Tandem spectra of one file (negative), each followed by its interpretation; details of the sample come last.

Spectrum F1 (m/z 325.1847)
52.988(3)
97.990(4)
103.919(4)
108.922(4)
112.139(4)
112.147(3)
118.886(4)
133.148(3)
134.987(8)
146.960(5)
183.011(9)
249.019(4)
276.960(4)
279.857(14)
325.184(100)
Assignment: The ion is C18H29O3S-. This scan alone may not settle the call. RT 1155 s. Energy setting: 30.

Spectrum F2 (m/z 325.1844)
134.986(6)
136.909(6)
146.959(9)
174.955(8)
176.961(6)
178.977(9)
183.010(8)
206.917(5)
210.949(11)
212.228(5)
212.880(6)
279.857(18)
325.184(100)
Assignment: C18H29O3S-; most likely C18H30O3S as [M-H]-. No structure assigned. RT 1179 s. Energy setting: 30.

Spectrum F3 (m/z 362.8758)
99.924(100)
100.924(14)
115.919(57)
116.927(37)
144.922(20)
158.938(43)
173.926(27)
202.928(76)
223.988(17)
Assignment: Reads as inorganic or metal-containing ion. RT 1194 s. Energy setting: 30.

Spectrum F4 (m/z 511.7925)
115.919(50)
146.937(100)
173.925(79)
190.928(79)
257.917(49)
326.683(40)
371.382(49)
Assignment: Reads as inorganic or metal-containing ion. RT 1202 s. Energy setting: 30.

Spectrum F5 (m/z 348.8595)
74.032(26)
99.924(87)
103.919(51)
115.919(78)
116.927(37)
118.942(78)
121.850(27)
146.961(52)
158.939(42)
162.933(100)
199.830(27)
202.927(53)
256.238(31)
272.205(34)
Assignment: Reads as inorganic or metal-containing ion. RT 1206 s. Energy setting: 30.

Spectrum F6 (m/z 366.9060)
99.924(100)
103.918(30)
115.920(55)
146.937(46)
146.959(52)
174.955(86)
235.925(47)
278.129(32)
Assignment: Reads as inorganic or metal-containing ion. RT 1210 s. Energy setting: 30.

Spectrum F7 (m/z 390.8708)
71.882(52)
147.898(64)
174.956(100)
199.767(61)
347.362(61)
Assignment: Reads as inorganic or metal-containing ion. RT 1211 s. Energy setting: 30.

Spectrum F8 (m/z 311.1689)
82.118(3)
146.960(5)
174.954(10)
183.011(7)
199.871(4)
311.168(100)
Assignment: Tentative composition C17H27O3S-. This spectrum alone may not be enough to confirm it. RT 1222 s. Energy setting: 30.

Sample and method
Study organism: Reticulitermes speratus
MS platform: Q Exactive
Run details: isolate: QF_MT552; tissue: Queen food; organism: Reticulitermes speratus
Accession: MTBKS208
